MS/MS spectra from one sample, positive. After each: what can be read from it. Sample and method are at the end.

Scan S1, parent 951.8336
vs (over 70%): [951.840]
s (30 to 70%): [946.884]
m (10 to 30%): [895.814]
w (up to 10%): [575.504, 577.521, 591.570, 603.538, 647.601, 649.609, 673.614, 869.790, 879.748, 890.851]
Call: Tentative composition C60H112NaO6+. This ion alone may not settle the call. Observed at 11.2 min.

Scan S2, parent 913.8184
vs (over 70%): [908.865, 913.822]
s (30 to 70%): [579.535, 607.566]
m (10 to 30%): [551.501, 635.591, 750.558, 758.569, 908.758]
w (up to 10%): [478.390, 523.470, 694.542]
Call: The ion is C57H110NaO6+. Observed at 11.3 min.

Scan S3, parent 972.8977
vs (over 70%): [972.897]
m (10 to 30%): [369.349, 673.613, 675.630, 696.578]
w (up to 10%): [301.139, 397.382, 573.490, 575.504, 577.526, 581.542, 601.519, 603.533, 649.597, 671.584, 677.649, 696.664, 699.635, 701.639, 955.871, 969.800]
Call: The ion is C62H118NO6+. Observed at 11.2 min.

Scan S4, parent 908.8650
vs (over 70%): [908.862 [C57H114NO6+ precursor]]
s (30 to 70%): [579.534 [C37H71O4+], 607.564 [C39H75O4+], 758.568]
m (10 to 30%): [184.073 [C9H12O4+•], 478.389 [C29H52NO4+], 635.596 [C41H79O4+], 750.561]
w (up to 10%): [492.403 [C30H54NO4+], 523.471 [C33H63O4+], 551.509, 663.633, 694.542]
Call: The ion is C57H114NO6+. Observed at 11.3 min.

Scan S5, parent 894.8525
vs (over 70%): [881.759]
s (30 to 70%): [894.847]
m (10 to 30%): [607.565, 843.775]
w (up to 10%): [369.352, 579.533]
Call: Tentative composition C56H112NO6+. Some main peaks are unassigned, so the spectrum may be mixed. Observed at 11.1 min.

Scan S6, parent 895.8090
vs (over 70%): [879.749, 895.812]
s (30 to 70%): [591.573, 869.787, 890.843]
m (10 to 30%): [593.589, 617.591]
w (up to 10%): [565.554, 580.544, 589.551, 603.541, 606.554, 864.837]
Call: Tentative composition C57H108NaO5+. This ion alone may not settle the call. Observed at 11.2 min.

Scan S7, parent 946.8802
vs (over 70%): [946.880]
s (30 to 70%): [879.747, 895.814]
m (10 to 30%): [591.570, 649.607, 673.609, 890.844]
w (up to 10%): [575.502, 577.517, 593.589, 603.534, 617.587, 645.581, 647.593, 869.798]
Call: Tentative composition C60H116NO6+. Observed at 11.2 min.

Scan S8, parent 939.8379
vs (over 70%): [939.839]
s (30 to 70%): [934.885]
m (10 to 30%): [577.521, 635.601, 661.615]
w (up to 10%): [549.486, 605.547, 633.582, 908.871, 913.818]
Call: Tentative composition C61H111O6+. This scan alone may not settle the call. Observed at 11.3 min.

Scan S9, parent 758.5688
vs (over 70%): [579.535 [C37H71O4+], 758.564 [C42H81NO8P+ precursor]]
s (30 to 70%): [750.559]
m (10 to 30%): [184.071, 478.385, 492.401, 694.548]
Call: Tentative composition C42H81NO8P+. This scan alone may not settle the call. Observed at 11.2 min.

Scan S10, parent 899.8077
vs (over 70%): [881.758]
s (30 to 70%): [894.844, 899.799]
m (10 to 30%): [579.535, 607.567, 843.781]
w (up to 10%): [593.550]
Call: The ion is C56H108NaO6+. This scan alone may not settle the call. Some main peaks are unassigned, so the spectrum may be mixed. Observed at 11.1 min.

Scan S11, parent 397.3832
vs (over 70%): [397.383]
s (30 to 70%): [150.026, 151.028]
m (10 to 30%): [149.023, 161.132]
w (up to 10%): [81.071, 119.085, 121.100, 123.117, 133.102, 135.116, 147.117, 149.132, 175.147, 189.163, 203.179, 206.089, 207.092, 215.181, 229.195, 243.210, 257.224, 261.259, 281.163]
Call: Fragments with one fitting formula: 161.132 C12H17+, 149.132 C11H17+, 147.117 C11H15+, 133.102 C10H13+, 123.117 C9H15+, 119.085 C9H11+. Observed at 11.2 min.

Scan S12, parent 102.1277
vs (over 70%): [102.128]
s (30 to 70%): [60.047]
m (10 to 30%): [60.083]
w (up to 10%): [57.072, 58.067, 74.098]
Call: Tentative composition C6H16N+. May be an in-source fragment. Observed at 11.1 min.

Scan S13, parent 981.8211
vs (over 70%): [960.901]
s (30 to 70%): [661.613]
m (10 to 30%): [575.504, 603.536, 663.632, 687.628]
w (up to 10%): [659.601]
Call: Tentative composition C61H114KO6+. This ion alone may not settle the call. Observed at 11.3 min.

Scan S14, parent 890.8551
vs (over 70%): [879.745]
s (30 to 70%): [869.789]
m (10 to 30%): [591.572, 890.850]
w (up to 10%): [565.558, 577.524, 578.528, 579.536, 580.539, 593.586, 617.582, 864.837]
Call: Tentative composition C57H112NO5+. Some main peaks are unassigned, so the spectrum may be mixed. Observed at 11.2 min.

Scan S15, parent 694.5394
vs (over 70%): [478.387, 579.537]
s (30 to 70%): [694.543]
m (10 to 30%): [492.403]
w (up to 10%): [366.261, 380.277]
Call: Tentative composition C37H77NO8P+. Observed at 11.2 min.

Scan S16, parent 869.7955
vs (over 70%): [869.794 [C55H106NaO5+ precursor]]
s (30 to 70%): [397.382 [C29H49+], 565.554 [C37H73O3+], 591.569, 864.835]
m (10 to 30%): [563.544]
w (up to 10%): [445.258, 445.368 [C29H49O3+], 577.510, 577.532, 579.534, 593.592, 847.810]
Call: Tentative composition C55H106NaO5+. Observed at 11.2 min.

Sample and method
Method: QTOF positive mode
Run type: pooled QC
Data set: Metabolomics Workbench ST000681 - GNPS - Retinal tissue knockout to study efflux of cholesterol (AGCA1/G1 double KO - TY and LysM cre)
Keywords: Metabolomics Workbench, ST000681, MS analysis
